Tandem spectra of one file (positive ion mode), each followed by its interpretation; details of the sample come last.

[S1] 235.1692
235.1692  100 C15H23O2+ precursor / 179.1068  27 C11H15O2+ / 57.0704  16 C4H9+ / 90.9767  11 / 69.0701  9 C5H9+ / 172.9777  8 / 91.8877  8 / 133.1013  7 C10H13+ / 119.0853  7 C9H11+ / 121.1013  6 C9H13+ / 107.0856  5 C8H11+ / 105.0699  5 C8H9+ / 151.1120  5 C10H15O+ / 189.1639  5 C14H21+ / 217.1583  4 C15H21O+ / 199.1480  4 C15H19+ / 87.1095  4 / 91.8903  4
Annotation: Ion C15H23O2+, likely [M+H]+ of C15H22O2; structure open. Confidence 0.85. Retention time: 5.4 min.
Chance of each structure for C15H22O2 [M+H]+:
  0.16 3,5-Ditert-butyl-4-hydroxybenzaldehyde, CC(C)(C)c1cc(C=O)cc(C(C)(C)C)c1O
  0.03 CCC(C)C(=O)C1=CCC(CC=C(C)C)C1=O
  0.81 other

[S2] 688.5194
89.0597  100 C4H9O2+ / 133.0861  56 C6H13O3+ / 57.0703  34 C4H9+ / 71.0858  32 C5H11+ / 85.1012  29 C6H13+ / 177.1122  10 C8H17O4+ / 87.0441  10 C4H7O2+ / 117.0911  9 C6H13O2+ / 73.0650  8 C4H9O+ / 97.1012  8 C7H13+ / 91.8897  6 / 111.1171  5 C8H15+ / 99.1168  4 C7H15+ / 90.0631  4 / 221.1386  4 / 69.0702  3 / 83.0856  3 / 161.1172  3
Annotation: [M+NH4]+ of C34H70O12; a weak lead is CCCCCCCCCCCCOCCOCCOCCOCCOCCOCCOCCOCCOCCOCCOCCO or something close to it. Class: Organooxygen compounds. Confidence 0.57. Retention time: 5.6 min.
Chance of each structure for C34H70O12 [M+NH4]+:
  0.57 CCCCCCCCCCCCOCCOCCOCCOCCOCCOCCOCCOCCOCCOCCOCCO
  0.43 other

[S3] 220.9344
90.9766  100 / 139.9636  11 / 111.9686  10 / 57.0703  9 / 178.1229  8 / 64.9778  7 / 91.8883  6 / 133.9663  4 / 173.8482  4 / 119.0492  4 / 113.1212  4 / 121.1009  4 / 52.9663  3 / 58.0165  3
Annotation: Likely inorganic or metal-containing ion. Confidence 0.80. Retention time: 5.4 min.

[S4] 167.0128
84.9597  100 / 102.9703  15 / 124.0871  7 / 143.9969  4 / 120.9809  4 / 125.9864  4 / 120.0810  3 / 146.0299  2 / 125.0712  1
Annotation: Reads as calcium adduct ion (CaC5H7N2O2+). Confidence 0.86. Retention time: 5.3 min.

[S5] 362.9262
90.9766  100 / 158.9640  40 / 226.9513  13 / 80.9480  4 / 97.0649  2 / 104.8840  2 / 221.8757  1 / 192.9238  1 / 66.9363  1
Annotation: Reads as salt cluster ion (C5H5O10Na6+). Confidence 0.94. Retention time: 5.4 min.

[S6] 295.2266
90.9766  100 / 179.1432  54 C12H19O+ / 158.9641  49 / 71.0858  33 C5H11+ / 277.2161  31 C18H29O2+ / 93.0699  26 C7H9+ / 99.0805  24 C6H11O+ / 121.1013  21 C9H13+ / 81.0700  20 C6H9+ / 107.0856  17 C8H11+ / 135.1171  17 C10H15+ / 95.0856  15 C7H11+ / 79.0543  14 C6H7+ / 67.0545  14 C5H7+ / 161.1326  13 C12H17+ / 151.1119  13 C10H15O+ / 221.1169  12 / 91.0542  12 C7H7+
Annotation: Ion C18H31O3+, likely [M+H]+ of C18H30O3; structure open. Confidence 0.82. Retention time: 5.6 min.

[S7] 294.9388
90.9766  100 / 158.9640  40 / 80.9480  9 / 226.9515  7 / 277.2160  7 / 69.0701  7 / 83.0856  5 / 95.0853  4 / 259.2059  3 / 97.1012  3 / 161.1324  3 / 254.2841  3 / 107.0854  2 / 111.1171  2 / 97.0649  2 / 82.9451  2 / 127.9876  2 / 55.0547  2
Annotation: Likely inorganic or metal-containing ion. Confidence 0.80. Retention time: 5.4 min.

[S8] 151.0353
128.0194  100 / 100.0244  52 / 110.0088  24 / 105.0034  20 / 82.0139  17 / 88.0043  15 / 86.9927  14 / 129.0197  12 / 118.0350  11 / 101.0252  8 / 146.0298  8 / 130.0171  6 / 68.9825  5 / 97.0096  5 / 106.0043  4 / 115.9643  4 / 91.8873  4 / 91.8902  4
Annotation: Reads as magnesium adduct ion (MgC5H7N2O2+). Confidence 0.79. Retention time: 5.5 min.

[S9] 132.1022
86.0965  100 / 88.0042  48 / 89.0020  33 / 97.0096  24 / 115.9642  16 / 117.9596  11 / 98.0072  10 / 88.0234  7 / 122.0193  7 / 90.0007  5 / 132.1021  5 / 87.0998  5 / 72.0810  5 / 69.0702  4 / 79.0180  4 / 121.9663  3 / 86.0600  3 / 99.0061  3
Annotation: Ion C6H14NO2+, likely [M+H]+ of C6H13NO2; structure open. Much of the strong signal is not assigned to this ion. Retention time: 5.4 min.

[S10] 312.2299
98.9842  100 H4O4P+ / 155.0471  12 C4H12O4P+ / 90.9767  10 / 211.1096  9 C8H20O4P+ / 91.8887  7 / 95.0856  5 C7H11+ / 107.9669  5 / 109.1012  5 C8H13+ / 277.2163  4 / 249.2210  4 / 123.0414  4 / 295.2258  4 / 82.0918  4 / 267.1718  3 / 71.0858  3 / 303.9673  3 / 304.6659  3 / 164.8393  3
Annotation: Ion C14H35NO4P+, likely [M+NH4]+ of C14H31O4P; structure open. Class: Organic phosphoric acids and derivatives. Confidence 0.82. Retention time: 5.3 min.
Chance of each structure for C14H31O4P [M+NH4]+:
  0.27 dibutyl hexyl phosphate, CCCCCCOP(=O)(OCCCC)OCCCC
  0.73 other

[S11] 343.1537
163.0752  100 C10H11O2+ / 105.0335  65 C7H5O+ / 164.0786  11 / 106.0368  5
Annotation: [M+H]+ of C20H22O5; best candidate, uncertain: Di(propylene glycol) dibenzoate, CC(COCC(C)OC(=O)c1ccccc1)OC(=O)c1ccccc1. Class: Benzene and substituted derivatives. Confidence 0.61. Retention time: 5.6 min.
Chance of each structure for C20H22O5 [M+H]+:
  0.61 Di(propylene glycol) dibenzoate, CC(COCC(C)OC(=O)c1ccccc1)OC(=O)c1ccccc1
  0.11 2-(2-benzoyloxypropoxy)propyl benzoate, CC(COC(=O)c1ccccc1)OCC(C)OC(=O)c1ccccc1
  0.10 3-(3-benzoyloxypropoxy)propyl benzoate, O=C(OCCCOCCCOC(=O)c1ccccc1)c1ccccc1
  0.09 2-(1-benzoyloxypropan-2-yloxy)propyl benzoate, CC(COC(=O)c1ccccc1)OC(C)COC(=O)c1ccccc1
  0.09 other

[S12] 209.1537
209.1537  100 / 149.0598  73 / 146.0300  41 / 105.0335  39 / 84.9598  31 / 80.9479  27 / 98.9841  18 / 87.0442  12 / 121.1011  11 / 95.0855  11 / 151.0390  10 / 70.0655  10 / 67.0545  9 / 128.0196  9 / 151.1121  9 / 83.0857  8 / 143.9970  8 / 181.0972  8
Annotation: By mass alone: 151.1121 C10H15O+, 121.1011 C9H13+, 95.0855 C7H11+, 87.0442 C4H7O2+, 83.0857 C6H11+, 67.0545 C5H7+. Retention time: 5.4 min.

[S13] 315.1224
149.0598  100 C9H9O2+ (*CCOC(=O)c1ccccc1) / 105.0336  14 C7H5O+ benzoyl / 150.0633  8 / 91.8884  6 / 64.9777  5 / 57.0704  4 C4H9+ / 90.9766  4 / 312.7075  3 / 169.0862  3 / 208.9684  2 / 95.0856  2 / 182.1945  2 / 189.9508  2 / 300.2829  2 / 107.0855  2 / 81.0699  2
Annotation: Likely Diethylene glycol dibenzoate, O=C(OCCOCCOC(=O)c1ccccc1)c1ccccc1 (C18H18O5, [M+H]+). Confidence 0.82. Retention time: 5.6 min.
Chance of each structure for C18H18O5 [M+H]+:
  0.82 Diethylene glycol dibenzoate, O=C(OCCOCCOC(=O)c1ccccc1)c1ccccc1
  0.18 other

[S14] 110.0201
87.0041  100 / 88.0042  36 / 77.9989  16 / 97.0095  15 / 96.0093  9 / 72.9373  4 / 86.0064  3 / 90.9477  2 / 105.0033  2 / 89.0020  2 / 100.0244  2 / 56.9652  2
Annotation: Reads as magnesium adduct ion (MgC2H4N3O+). Confidence 0.91. Retention time: 5.6 min.

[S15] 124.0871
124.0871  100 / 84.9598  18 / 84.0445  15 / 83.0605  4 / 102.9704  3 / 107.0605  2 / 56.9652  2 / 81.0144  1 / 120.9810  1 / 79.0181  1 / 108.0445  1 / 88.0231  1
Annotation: Ion formula probably C6H10N3+. The call may need more than this one scan. Retention time: 5.6 min.

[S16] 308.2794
89.0597  100 / 151.0966  72 C6H15O4+ / 90.9766  27 / 71.0857  26 C5H11+ / 57.0703  25 C4H9+ / 291.1950  23 / 85.1012  23 C6H13+ / 133.0861  20 / 165.0911  17 / 179.1068  12 / 291.2534  12 C16H35O4+ / 107.0856  11 C8H11+ / 83.0856  10 C6H11+ / 143.1067  9 C8H15O2+ / 97.1013  9 C7H13+ / 193.1229  9 / 91.8894  9 / 149.0596  8
Annotation: [M+NH4]+ of C16H34O4; a weak lead is 2-[2-(2-decoxyethoxy)ethoxy]ethanol, CCCCCCCCCCOCCOCCOCCO or something close to it. Class: Organooxygen compounds. Confidence 0.50. Retention time: 5.4 min.
Chance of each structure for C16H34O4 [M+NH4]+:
  0.38 2-[2-(2-decoxyethoxy)ethoxy]ethanol, CCCCCCCCCCOCCOCCOCCO
  0.04 2-[2-[2-(7-methylnonoxy)ethoxy]ethoxy]ethanol, CCC(C)CCCCCCOCCOCCOCCO
  0.04 2-[2-[2-(8-methylnonoxy)ethoxy]ethoxy]ethanol, CC(C)CCCCCCCOCCOCCOCCO
  0.54 other

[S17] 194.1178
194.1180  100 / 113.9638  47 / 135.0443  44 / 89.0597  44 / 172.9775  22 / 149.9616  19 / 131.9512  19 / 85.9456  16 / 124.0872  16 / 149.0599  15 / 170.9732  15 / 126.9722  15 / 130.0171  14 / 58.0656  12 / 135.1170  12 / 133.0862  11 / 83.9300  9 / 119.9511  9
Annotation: The ion is C11H16NO2+. This scan alone may not settle the call. Retention time: 5.6 min.

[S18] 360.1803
163.0752  100 C10H11O2+ / 105.0335  42 C7H5O+ / 164.0786  12 / 106.0368  3
Annotation: [M+NH4]+ of C20H22O5; best candidate, uncertain: Di(propylene glycol) dibenzoate, CC(COCC(C)OC(=O)c1ccccc1)OC(=O)c1ccccc1. Class: Benzene and substituted derivatives. Confidence 0.63. Retention time: 5.6 min.
Chance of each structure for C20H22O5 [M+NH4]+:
  0.63 Di(propylene glycol) dibenzoate, CC(COCC(C)OC(=O)c1ccccc1)OC(=O)c1ccccc1
  0.14 2-(2-benzoyloxypropoxy)propyl benzoate, CC(COC(=O)c1ccccc1)OCC(C)OC(=O)c1ccccc1
  0.06 2-(1-benzoyloxypropan-2-yloxy)propyl benzoate, CC(COC(=O)c1ccccc1)OC(C)COC(=O)c1ccccc1
  0.04 3-(3-benzoyloxypropoxy)propyl benzoate, O=C(OCCCOCCCOC(=O)c1ccccc1)c1ccccc1
  0.13 other

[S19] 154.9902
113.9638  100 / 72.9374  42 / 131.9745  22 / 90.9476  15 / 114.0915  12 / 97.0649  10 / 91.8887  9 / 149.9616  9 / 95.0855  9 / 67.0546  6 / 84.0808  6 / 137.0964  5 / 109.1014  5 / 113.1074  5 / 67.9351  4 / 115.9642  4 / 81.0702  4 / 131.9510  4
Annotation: Reads as iron adduct ion (FeC4H7N2O+). Confidence 0.96. Retention time: 5.5 min.

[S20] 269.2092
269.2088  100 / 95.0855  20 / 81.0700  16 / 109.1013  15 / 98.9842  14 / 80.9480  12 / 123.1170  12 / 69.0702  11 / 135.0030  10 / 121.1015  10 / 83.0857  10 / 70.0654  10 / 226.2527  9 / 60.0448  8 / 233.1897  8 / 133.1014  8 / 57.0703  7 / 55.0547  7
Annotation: By mass alone: 95.0855 C7H11+, 69.0702 C5H9+, 60.0448 C2H6NO+, 57.0703 C4H9+, 55.0547 C4H7+. Retention time: 5.4 min.

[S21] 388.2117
163.0753  100 C10H11O2+ / 105.0336  30 C7H5O+ / 164.0788  12 / 106.0370  3 / 89.0598  2 / 86.0965  2 / 188.0704  1 / 133.0864  1
Annotation: Ion formula probably C22H30NO5+. Confidence 0.90. Retention time: 5.7 min.

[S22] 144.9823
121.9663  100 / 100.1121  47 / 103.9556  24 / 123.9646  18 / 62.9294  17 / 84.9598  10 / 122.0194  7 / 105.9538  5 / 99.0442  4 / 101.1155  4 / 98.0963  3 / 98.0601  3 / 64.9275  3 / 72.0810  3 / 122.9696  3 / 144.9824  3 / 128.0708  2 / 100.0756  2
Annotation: Likely inorganic or metal-containing ion. This scan alone may not settle the call. Confidence 0.78. Retention time: 5.3 min.

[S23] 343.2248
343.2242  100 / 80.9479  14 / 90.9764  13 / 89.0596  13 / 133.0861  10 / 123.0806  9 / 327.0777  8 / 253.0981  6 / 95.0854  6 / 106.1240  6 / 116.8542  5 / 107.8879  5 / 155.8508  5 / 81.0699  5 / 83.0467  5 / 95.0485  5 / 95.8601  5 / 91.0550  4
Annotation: Ion formula probably C20H32NaO3+. This scan alone may not settle the call. Retention time: 5.4 min.

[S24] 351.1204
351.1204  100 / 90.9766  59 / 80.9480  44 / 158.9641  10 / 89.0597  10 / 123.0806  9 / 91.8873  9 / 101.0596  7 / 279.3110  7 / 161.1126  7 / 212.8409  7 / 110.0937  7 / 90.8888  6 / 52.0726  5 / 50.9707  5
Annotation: The ion is C19H20NaO5+. This ion alone may not settle the call. Much of the strong signal is not assigned to this ion. Retention time: 5.3 min.

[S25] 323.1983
137.0001  100 C3H6O4P+ / 211.0733  19 C7H16O5P+ / 155.0103  11 C3H8O5P+ / 267.1358  5 C11H24O5P+ / 282.3163  3 / 57.0704  3 / 193.0634  3 / 109.0052  3 / 128.9540  2 / 138.0037  2 / 203.1044  2 / 83.0857  2 / 81.0699  2 / 71.0858  2 / 134.8814  2 / 310.9187  2 / 168.8648  2 / 69.0702  2
Annotation: Likely butyl 3-dibutoxyphosphorylpropanoate, CCCCOC(=O)CCP(=O)(OCCCC)OCCCC (C15H31O5P, [M+H]+). Class: Organic phosphonic acids and derivatives. Confidence 0.72. Retention time: 5.3 min.
Chance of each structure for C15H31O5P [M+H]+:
  0.72 butyl 3-dibutoxyphosphorylpropanoate, CCCCOC(=O)CCP(=O)(OCCCC)OCCCC
  0.28 other
